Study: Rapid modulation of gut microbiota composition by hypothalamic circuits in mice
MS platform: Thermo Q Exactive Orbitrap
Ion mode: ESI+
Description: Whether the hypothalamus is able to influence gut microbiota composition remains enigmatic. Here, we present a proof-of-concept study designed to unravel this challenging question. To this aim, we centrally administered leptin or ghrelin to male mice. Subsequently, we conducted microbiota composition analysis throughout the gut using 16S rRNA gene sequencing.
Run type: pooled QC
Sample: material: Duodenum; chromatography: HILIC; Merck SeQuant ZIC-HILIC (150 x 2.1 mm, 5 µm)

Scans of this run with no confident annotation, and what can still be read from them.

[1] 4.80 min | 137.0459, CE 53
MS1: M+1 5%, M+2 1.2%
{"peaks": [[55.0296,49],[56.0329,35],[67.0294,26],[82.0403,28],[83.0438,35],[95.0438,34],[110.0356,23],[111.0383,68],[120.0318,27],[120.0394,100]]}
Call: C5H5N4O+; most likely C5H4N4O as [M+H]+. No structure assigned. Much of the strong signal is not assigned to this ion.

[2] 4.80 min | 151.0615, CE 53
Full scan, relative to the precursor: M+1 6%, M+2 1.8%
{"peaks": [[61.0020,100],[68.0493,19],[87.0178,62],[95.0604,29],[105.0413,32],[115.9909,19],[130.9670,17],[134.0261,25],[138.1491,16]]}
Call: Ion formula C6H7N4O+; adduct and structure open. A better scan would help confirm this. Much of the strong signal is not assigned to this ion.

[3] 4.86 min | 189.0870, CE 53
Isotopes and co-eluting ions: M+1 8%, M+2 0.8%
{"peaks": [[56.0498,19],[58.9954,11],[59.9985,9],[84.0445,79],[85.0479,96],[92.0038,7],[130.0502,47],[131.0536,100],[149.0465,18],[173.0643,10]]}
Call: Ion formula C7H13N2O4+; adduct and structure open. Much of the strong signal is not assigned to this ion.

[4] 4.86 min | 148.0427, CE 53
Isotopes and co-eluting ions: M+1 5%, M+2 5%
{"peaks": [[58.9953,100,"C2H3S+ loss of C3H7NO2"],[59.9949,13],[59.9986,57],[86.0141,42],[86.9904,19,"C3H3OS+ loss of C2H7NO"],[87.9934,17],[92.0005,22]]}
Call: Tentative composition C5H10NO2S+.

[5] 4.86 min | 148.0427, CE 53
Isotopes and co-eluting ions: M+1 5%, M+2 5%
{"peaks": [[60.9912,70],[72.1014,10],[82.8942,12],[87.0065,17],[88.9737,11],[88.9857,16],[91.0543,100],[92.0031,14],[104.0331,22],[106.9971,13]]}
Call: Tentative composition C5H10NO2S+. A better scan would help confirm this. Much of the strong signal is not assigned to this ion.

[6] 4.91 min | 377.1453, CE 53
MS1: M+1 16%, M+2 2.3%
{"peaks": [[69.0337,53,"C4H5O+"],[103.0543,53,"C8H7+"],[104.0575,47],[145.0756,32,"C9H9N2+"],[172.0863,69,"C10H10N3+"],[173.0915,86,"C7H13N2O3+"],[216.0771,39,"C11H10N3O2+ loss of C6H11NO4"],[217.0802,45],[243.0874,83],[244.0914,100]]}
Call: Ion formula C17H21N4O6+; adduct and structure open. Class: Pteridines and derivatives.

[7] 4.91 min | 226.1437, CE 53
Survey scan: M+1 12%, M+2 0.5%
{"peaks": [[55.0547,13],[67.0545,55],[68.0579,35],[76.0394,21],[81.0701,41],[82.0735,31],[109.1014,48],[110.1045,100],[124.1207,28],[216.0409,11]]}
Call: Tentative composition C12H20NO3+. Much of the strong signal is not assigned to this ion.

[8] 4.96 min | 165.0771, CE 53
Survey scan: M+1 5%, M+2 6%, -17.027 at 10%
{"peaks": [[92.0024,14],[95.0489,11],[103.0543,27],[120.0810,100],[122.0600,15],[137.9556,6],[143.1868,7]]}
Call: Ion formula C7H9N4O+; adduct and structure open. A better scan would help confirm this. Much of the strong signal is not assigned to this ion.
